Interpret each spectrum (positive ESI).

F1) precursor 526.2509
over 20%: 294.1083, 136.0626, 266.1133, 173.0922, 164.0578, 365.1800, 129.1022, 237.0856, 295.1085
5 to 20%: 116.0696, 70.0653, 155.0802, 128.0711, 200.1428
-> Low-mass fragments fit 116.0696 C5H10NO2+, 70.0653 C4H8N+. Possible markers: 70.0653 (proline immonium). No formula scored well. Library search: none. Elutes at 3.2 min.

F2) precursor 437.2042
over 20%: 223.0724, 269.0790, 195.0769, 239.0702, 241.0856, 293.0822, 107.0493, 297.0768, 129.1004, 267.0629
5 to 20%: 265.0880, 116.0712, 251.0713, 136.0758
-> Low-mass fragments fit 116.0712 C5H10NO2+. Tentative formulas, best first: C25H29N2O5+, score 0.24. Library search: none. Elutes at 3.2 min.

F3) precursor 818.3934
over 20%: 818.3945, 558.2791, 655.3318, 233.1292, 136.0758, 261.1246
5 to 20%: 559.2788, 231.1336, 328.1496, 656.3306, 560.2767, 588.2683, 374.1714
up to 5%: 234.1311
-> Ion formula probably C38H56N7O13+. Elutes at 3.3 min.
Peaks:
- 818.3945 = C38H56N7O13+ (precursor)
- 136.0758 = C8H10NO+

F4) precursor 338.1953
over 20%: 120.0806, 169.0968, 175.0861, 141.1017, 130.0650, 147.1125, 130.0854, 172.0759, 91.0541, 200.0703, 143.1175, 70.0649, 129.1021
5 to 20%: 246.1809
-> Low-mass fragments fit 70.0649 C4H8N+. Possible markers: 70.0649 (proline immonium). No formula scored well. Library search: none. Elutes at 3.3 min.

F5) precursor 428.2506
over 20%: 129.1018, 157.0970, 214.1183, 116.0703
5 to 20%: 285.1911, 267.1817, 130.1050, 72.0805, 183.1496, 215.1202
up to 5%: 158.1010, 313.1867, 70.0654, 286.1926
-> [M+H]+ of C19H33N5O6; a weak lead is CC(C)C(NC(=O)CN)C(=O)NCC(=O)NC(C(=O)N1CCCC1C(=O)O)C(C)C or something close to it. Class: Polypeptides. Elutes at 3.3 min.
Peaks:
- 214.1183 = C9H16N3O3+
- 183.1496 = C10H19N2O+
- 157.0970 = C7H13N2O2+
- 129.1018 = C6H13N2O+
- 116.0703 = C5H10NO2+
- 72.0805 = C4H10N+
Ranked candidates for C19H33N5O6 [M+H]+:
- CC(C)C(NC(=O)CN)C(=O)NCC(=O)NC(C(=O)N1CCCC1C(=O)O)C(C)C 61%
- something else 39%

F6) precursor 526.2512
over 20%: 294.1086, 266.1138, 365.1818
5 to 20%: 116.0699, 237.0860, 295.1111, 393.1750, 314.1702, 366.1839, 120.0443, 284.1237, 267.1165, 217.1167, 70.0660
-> Low-mass fragments fit 116.0699 C5H10NO2+, 70.0660 C4H8N+. Tentative formulas, best first: C28H36N3O7+, score 0.24. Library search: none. Elutes at 3.4 min.

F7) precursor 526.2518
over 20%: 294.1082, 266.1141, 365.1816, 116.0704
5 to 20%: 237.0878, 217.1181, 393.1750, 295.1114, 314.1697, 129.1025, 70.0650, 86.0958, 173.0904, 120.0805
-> Low-mass fragments fit 120.0805 C8H10N+, 116.0704 C5H10NO2+, 86.0958 C5H12N+, 70.0650 C4H8N+. Tentative formulas, best first: C28H36N3O7+, score 0.25. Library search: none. Elutes at 3.4 min.

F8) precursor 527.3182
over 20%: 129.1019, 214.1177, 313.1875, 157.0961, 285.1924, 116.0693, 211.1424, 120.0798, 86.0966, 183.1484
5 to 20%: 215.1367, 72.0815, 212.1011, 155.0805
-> Likely formula C24H42N6O7 ([M+H]+, ion C24H43N6O7+). Elutes at 3.6 min.
Peaks:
- 313.1875 = C14H25N4O4+
- 215.1367 = C10H19N2O3+
- 214.1177 = C9H16N3O3+
- 212.1011 = C9H14N3O3+
- 211.1424 = C11H19N2O2+
- 183.1484 = C10H19N2O+
- 157.0961 = C7H13N2O2+
- 155.0805 = C7H11N2O2+
- 129.1019 = C6H13N2O+
- 120.0798 = C8H10N+
- 116.0693 = C5H10NO2+
- 86.0966 = C5H12N+
- 72.0815 = C4H10N+
Ranked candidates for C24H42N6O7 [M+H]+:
- CC(C)C(NC(=O)CN)C(=O)NCC(=O)NC(C(=O)NC(C(=O)N1CCCC1C(=O)O)C(C)C)C(C)C (in silico) 15%
- something else 85%

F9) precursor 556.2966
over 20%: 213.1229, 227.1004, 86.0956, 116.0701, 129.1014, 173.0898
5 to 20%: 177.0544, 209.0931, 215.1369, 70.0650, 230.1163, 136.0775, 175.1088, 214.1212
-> Likely formula C25H41N5O9 ([M+H]+, ion C25H42N5O9+). A better scan would help confirm this. Elutes at 3.7 min.
Peaks:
- 230.1163 = C14H16NO2+
- 227.1004 = C10H15N2O4+
- 215.1369 = C10H19N2O3+
- 214.1212 = C14H16NO+
- 213.1229 = C10H17N2O3+
- 177.0544 = C10H9O3+
- 173.0898 = C7H13N2O3+
- 129.1014 = C6H13N2O+
- 116.0701 = C5H10NO2+
- 86.0956 = C5H12N+
- 70.0650 = C4H8N+
Ranked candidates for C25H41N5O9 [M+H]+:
- CC(=O)NC(C(=O)NC(C(=O)NC(C(=O)N1CCCC1C(=O)N1CCCC1C(=O)O)C(C)C)C(C)O)C(C)O (in silico) 19%
- something else 81%

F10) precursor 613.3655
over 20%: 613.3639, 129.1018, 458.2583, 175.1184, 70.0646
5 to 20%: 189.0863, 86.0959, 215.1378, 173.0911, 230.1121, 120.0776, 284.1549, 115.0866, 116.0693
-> Likely formula C27H48N8O8 ([M+H]+, ion C27H49N8O8+). Class: Polypeptides. A better scan would help confirm this. Elutes at 3.7 min.
Peaks:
- 613.3639 = C27H49N8O8+ (precursor)
- 284.1549 = C8H22N5O6+
- 215.1378 = C10H19N2O3+
- 175.1184 = C6H15N4O2+
- 173.0911 = C7H13N2O3+
- 129.1018 = C6H13N2O+
- 116.0693 = C5H10NO2+
- 115.0866 = C5H11N2O+
- 86.0959 = C5H12N+
- 70.0646 = C4H8N+

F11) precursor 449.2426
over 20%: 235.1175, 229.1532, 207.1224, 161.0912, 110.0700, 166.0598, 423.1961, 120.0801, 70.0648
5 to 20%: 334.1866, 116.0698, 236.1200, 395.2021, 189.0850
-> Likely magnesium adduct ion: MgC17H37N4O8+. Elutes at 4.0 min.

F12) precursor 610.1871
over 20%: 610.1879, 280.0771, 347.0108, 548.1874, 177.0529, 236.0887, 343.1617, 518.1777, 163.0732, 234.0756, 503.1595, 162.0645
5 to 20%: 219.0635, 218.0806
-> Tentative formulas, best first: C31H32NO12+, score 0.11. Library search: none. Elutes at 4.2 min.

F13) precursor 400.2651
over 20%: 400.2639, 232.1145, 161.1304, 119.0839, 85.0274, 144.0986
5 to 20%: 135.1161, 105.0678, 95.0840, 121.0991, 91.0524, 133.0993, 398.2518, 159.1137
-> A weak lead: CAR 14:2;O2, C21H37NO6, [M+H]+. Elutes at 4.3 min.
Peaks:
- 400.2639 = C21H38NO6+ (precursor)
- 232.1145 = C10H18NO5+
- 161.1304 = C12H17+
- 135.1161 = C10H15+
- 133.0993 = C10H13+
- 121.0991 = C9H13+
- 119.0839 = C9H11+
- 105.0678 = C8H9+
- 95.0840 = C7H11+
- 91.0524 = C7H7+
- 85.0274 = C4H5O2+

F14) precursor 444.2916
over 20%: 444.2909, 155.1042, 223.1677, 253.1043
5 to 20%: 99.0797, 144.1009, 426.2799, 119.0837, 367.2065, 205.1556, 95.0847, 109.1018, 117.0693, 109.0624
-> Ion formula probably C23H42NO7+. Elutes at 4.6 min.
Peaks:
- 444.2909 = C23H42NO7+ (precursor)
- 426.2799 = C23H40NO6+ loss of H2O
- 367.2065 = C20H31O6+ loss of C3H11NO
- 223.1677 = C14H23O2+
- 205.1556 = C14H21O+
- 155.1042 = C9H15O2+
- 144.1009 = C7H14NO2+
- 119.0837 = C9H11+
- 117.0693 = C9H9+
- 109.1018 = C8H13+
- 109.0624 = C7H9O+
- 99.0797 = C6H11O+
- 95.0847 = C7H11+

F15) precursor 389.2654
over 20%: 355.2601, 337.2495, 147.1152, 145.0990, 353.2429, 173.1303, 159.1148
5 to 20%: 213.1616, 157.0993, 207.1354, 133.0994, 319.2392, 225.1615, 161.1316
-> The ion is C24H37O4+. Class: Steroids and steroid derivatives. Elutes at 4.7 min.
Peaks:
- 353.2429 = C24H33O2+ loss of 2 H2O
- 225.1615 = C17H21+
- 213.1616 = C16H21+
- 207.1354 = C13H19O2+
- 173.1303 = C13H17+
- 161.1316 = C12H17+
- 159.1148 = C12H15+
- 157.0993 = C12H13+
- 147.1152 = C11H15+
- 145.0990 = C11H13+
- 133.0994 = C10H13+

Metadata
Organism or sample type: Acinonyx jubatus
Instrument: maXis
Study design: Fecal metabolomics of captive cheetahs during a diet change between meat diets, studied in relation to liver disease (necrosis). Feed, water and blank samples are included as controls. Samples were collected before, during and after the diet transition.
This injection: treatment: original diet (Special Beef); method: C18 positive ESI maXis; health: unhealthy; material: feces
Title: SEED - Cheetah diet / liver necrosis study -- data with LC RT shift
